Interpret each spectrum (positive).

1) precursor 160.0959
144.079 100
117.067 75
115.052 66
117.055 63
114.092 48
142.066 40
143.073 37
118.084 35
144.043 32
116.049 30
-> Ion formula probably C7H14NO3+. Much of the strong signal is not assigned to this ion. It comes off at 115 s.

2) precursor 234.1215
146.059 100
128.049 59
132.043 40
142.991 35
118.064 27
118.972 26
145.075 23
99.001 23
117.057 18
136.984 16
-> Ion formula probably C12H16N3O2+. (p = 0.58). It comes off at 144 s.
Peak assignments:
- 118.064 C8H8N+
- 128.049 C9H6N+
- 132.043 C8H6NO+
- 145.075 C9H9N2+
- 146.059 C9H8NO+

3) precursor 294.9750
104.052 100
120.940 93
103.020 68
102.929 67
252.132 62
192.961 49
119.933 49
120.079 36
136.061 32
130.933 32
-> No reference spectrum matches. Formula: undetermined. It comes off at 117 s.

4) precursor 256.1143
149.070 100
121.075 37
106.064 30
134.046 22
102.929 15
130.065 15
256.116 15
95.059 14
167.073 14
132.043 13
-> The ion is C10H19NNaO5+. This ion alone may not settle the call. Much of the strong signal is not assigned to this ion. It comes off at 137 s.

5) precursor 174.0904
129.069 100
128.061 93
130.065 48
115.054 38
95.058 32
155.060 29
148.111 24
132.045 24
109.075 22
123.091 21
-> C11H12NO+; most likely C11H11NO as [M+H]+. No structure assigned. (p = 0.84). It comes off at 114 s.
Peak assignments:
- 115.054 C9H7+
- 129.069 C10H9+
- 130.065 C9H8N+
- 132.045 C8H6NO+

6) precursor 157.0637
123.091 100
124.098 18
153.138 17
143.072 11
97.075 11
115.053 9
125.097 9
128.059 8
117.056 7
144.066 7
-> Ion formula probably C11H9O+. This ion alone may not settle the call. Much of the strong signal is not assigned to this ion. It comes off at 117 s.

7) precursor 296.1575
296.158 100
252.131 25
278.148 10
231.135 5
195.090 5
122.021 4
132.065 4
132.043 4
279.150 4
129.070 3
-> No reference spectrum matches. Ranked ion formulas (unconfirmed): C14H22N3O4+ (score 0.75, explains 83%). Top candidate: [M+H]+ of C14H21N3O4. Under C14H22N3O4+: fragments: 278.148 C14H20N3O3+, 252.131 C12H18N3O3+, 195.090 C13H11N2+, 132.065 C5H10NO3+, 132.043 C8H6NO+, 129.070 C10H9+. Mass differences fit H2O to 278.148. It comes off at 126 s.

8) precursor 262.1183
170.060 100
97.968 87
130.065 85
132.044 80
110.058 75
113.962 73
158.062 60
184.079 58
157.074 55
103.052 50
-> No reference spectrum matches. Formula: undetermined. It comes off at 146 s.

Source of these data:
Organism or sample type: Photorhabdus or Xenorhabdus
MS platform: impact
Preparation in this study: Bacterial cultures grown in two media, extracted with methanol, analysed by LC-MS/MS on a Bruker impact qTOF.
Method: Bruker impact qTOF LC-MS/MS
Extract: methanol
Material: bacterial culture extract
Title: PhotoXeno Thai screen
MassIVE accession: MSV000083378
